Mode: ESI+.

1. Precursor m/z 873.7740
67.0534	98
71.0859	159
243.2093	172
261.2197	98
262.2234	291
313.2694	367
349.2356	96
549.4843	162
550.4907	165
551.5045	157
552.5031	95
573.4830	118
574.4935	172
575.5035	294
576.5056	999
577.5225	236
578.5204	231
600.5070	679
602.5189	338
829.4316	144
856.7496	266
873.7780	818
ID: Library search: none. Formula: undetermined. Low-mass fragments fit 71.0859 C5H11+.

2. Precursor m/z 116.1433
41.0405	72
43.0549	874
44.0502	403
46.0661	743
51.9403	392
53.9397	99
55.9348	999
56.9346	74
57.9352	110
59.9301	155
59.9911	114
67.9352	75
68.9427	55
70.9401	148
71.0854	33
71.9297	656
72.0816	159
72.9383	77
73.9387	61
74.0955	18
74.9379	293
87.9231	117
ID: Tentative composition C7H18N+. The call may need more than this one scan. Much of the strong signal is not assigned to this ion.

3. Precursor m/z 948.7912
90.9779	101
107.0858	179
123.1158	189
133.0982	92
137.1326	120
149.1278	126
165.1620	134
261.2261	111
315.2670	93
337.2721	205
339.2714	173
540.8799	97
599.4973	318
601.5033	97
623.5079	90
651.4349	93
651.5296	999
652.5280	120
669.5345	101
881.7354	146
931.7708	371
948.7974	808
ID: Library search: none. Formula: undetermined. Low-mass fragments fit 149.1278 C6H17N2O2+, 137.1326 C10H17+, 107.0858 C8H11+.

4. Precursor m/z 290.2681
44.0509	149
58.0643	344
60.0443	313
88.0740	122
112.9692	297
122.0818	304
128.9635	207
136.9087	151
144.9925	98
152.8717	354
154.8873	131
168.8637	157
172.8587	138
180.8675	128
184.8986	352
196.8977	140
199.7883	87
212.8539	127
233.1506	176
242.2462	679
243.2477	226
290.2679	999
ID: Tentative composition C16H36NO3+.

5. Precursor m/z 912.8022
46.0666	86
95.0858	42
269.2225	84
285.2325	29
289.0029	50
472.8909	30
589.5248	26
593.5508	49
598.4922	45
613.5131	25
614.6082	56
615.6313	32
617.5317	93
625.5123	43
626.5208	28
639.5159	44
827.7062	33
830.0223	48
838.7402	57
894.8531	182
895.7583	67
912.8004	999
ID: Tentative composition C58H106NO6+.

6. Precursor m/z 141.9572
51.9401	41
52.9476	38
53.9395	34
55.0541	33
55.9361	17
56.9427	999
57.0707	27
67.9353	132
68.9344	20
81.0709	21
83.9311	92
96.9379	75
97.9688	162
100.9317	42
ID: Reads as inorganic or metal-containing ion. (p = 0.80).

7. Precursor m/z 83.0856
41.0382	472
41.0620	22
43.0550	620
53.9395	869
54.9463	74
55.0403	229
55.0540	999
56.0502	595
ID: Ion formula C6H11+; adduct and structure open. A better scan would help confirm this. (p = 0.94).
Fragment ions: 41.0382 C3H5+; 43.0550 C3H7+; 55.0540 C4H7+

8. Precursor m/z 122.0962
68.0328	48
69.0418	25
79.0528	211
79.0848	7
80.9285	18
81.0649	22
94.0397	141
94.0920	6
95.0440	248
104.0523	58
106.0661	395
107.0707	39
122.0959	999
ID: Ion formula C8H12N+; adduct and structure open. A better scan would help confirm this.

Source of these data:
Species: Homo sapiens
Acquired on: 6545 Q-TOF LC/MS
Study: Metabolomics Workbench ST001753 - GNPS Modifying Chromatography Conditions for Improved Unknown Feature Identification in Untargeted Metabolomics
